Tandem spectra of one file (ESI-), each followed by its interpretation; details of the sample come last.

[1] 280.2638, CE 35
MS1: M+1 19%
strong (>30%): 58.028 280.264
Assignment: C18H34NO-; most likely C18H35NO as [M-H]-. No structure assigned. Retention 138 s.

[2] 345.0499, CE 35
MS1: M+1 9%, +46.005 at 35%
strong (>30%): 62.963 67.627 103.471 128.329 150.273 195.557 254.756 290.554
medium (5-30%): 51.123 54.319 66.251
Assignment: Reads as inorganic or metal-containing ion. A better scan would help confirm this. Retention 122 s.

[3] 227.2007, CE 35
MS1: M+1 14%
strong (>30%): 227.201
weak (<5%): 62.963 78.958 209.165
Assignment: Best ion formula, uncertain: C14H27O2-. A better scan would help confirm this. Retention 138 s.

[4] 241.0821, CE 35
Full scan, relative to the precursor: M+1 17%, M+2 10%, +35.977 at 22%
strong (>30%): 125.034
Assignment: [M-H]- of C10H14N2O5, probably Thymidine, Cc1cn(C2CC(O)C(CO)O2)c(=O)[nH]c1=O. Retention 144 s.

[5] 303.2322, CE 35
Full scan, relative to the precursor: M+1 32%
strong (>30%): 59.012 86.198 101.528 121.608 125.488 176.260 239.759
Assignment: Best ion formula, uncertain: C20H31O2-. A better scan would help confirm this. Much of the strong signal is not assigned to this ion. Retention 135 s.

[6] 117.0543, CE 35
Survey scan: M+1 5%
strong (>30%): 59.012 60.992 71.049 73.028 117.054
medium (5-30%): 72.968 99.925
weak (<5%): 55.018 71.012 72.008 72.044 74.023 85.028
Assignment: Precursor loses CH2O2 to 71.049, C4H8 to 60.992. Retention 170 s.

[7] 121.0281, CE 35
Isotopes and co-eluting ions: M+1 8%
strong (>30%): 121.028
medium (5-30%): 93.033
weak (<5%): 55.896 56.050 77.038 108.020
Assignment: Precursor loses CO to 93.033, CO2 to 77.038. By mass alone: 108.020 C4H2N3O-, 56.050 C3H6N-. Retention 138 s.

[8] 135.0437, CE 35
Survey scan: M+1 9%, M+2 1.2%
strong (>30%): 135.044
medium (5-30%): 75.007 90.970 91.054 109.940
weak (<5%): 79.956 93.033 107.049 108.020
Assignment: Precursor loses CO to 107.049, C2H2O to 93.033, CO2 to 91.054. By mass alone: 108.020 C4H2N3O-. Retention 126 s.

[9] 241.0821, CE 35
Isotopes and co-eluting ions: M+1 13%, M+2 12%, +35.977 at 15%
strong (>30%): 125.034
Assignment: [M-H]- of C10H14N2O5, probably Thymidine, Cc1cn(C2CC(O)C(CO)O2)c(=O)[nH]c1=O. Retention 169 s.

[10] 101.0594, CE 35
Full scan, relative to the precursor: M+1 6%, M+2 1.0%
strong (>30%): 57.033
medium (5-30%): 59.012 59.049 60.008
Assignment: Precursor loses C2H2O to 59.049, C3H6 to 59.012. Retention 135 s.

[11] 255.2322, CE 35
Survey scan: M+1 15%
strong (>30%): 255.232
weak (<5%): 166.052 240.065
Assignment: Best ion formula, uncertain: C16H31O2-. A better scan would help confirm this. Retention 176 s.

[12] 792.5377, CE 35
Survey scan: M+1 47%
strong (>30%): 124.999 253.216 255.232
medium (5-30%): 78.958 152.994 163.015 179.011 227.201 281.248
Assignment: [M-H]- of C41H80NO11P; a weak lead is CCCCCCCCCCCCCCCC(=O)OCC(COP(=O)(O)OCCNC(=O)OCCOC)OC(=O)CCCCCCCCCCCCCCC or something close to it. Retention 173 s.
Fragment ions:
- 281.248 C18H33O2-
- 255.232 C16H31O2-
- 253.216 C16H29O2-
- 227.201 C14H27O2-
Structure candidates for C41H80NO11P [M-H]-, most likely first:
- 0.51 CCCCCCCCCCCCCCCC(=O)OCC(COP(=O)(O)OCCNC(=O)OCCOC)OC(=O)CCCCCCCCCCCCCCC
- 0.49 other

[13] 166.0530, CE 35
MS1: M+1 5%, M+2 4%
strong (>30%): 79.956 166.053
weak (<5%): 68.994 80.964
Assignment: Reads as inorganic or metal-containing ion. A better scan would help confirm this. Retention 160 s.

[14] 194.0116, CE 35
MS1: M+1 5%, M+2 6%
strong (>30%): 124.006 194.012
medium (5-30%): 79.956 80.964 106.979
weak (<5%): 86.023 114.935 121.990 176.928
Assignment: C5H8NO5S-; most likely C5H9NO5S as [M-H]-. No structure assigned. Retention 157 s.

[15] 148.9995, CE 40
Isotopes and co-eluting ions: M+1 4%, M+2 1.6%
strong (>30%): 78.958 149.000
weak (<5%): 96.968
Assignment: Best ion formula, uncertain: C4H6O4P-. Retention 160 s.

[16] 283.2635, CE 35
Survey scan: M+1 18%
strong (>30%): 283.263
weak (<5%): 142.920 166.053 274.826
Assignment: Ion formula C18H35O2-; adduct and structure open. Retention 166 s.

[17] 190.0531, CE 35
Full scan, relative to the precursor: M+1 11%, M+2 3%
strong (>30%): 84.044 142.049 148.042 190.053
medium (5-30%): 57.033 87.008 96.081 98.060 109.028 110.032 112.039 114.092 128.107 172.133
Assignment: Best ion formula, uncertain: C7H12NO3S-. This ion alone may not settle the call. Retention 148 s.

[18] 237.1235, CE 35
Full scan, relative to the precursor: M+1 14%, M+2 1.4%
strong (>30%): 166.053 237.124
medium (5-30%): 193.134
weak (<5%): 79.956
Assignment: Best ion formula, uncertain: C12H17N2O3-. A better scan would help confirm this. Retention 173 s.

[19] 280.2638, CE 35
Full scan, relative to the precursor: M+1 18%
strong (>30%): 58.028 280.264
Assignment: Best ion formula, uncertain: C18H34NO-. Retention 163 s.

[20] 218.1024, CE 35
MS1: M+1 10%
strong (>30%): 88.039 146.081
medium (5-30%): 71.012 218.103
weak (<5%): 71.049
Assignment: [M-H]- of C9H17NO5: pantothenic acid, CC(C)(CO)C(O)C(=O)NCCC(=O)O. Retention 173 s.

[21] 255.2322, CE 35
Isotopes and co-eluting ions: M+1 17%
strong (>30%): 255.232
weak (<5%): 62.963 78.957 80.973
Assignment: Ion formula C16H31O2-; adduct and structure open. A better scan would help confirm this. Retention 125 s.

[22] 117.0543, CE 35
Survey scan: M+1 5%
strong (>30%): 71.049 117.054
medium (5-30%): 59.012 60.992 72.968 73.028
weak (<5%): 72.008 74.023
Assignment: Precursor loses CH2O2 to 71.049, C4H8 to 60.992. Retention 145 s.

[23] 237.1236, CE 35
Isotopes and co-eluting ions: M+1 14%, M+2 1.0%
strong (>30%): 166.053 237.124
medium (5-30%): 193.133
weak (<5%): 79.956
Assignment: Best ion formula, uncertain: C12H17N2O3-. A better scan would help confirm this. Retention 147 s.

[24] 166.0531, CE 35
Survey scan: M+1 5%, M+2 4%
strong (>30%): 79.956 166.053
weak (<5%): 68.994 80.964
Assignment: Reads as inorganic or metal-containing ion. A better scan would help confirm this. Retention 135 s.

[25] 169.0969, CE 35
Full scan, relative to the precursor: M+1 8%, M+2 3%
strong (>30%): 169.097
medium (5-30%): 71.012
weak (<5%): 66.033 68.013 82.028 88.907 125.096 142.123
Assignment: Best ion formula, uncertain: C8H13N2O2-. This spectrum alone may not be enough to confirm it. Retention 129 s.

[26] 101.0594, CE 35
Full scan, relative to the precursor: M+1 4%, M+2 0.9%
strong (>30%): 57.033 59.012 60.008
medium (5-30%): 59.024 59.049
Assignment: Precursor loses C2H2O to 59.049, C3H6 to 59.012. Retention 160 s.

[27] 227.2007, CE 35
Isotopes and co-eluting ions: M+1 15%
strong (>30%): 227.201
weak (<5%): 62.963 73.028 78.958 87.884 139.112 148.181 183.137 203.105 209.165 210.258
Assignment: Best ion formula, uncertain: C14H27O2-. A better scan would help confirm this. Retention 164 s.

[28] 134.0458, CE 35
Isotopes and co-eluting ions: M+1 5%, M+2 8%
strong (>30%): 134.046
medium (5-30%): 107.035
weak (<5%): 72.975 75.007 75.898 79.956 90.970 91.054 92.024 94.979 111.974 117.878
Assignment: Ion formula C4H8NO4-; adduct and structure open. A better scan would help confirm this. Retention 148 s.

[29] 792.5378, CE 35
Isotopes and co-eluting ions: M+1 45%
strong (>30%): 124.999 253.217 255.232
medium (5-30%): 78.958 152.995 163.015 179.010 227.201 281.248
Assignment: [M-H]- of C41H80NO11P; a weak lead is CCCCCCCCCCCCCCCC(=O)OCC(COP(=O)(O)OCCNC(=O)OCCOC)OC(=O)CCCCCCCCCCCCCCC or something close to it. Retention 141 s.
Fragment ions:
- 281.248 C18H33O2-
- 255.232 C16H31O2-
- 253.217 C16H29O2-
- 227.201 C14H27O2-
Structure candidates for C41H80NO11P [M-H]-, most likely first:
- 0.51 CCCCCCCCCCCCCCCC(=O)OCC(COP(=O)(O)OCCNC(=O)OCCOC)OC(=O)CCCCCCCCCCCCCCC
- 0.49 other

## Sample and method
Sample origin: Mus musculus
Mass spectrometer: Thermo Q Exactive Orbitrap
Genotype: wild type dam
Material: fetal brain
Time: embryonic day 15
Treatment: 13C-glucose infusion of dam for 3 hours
Health: normal pregnancy (euglycemic)
Run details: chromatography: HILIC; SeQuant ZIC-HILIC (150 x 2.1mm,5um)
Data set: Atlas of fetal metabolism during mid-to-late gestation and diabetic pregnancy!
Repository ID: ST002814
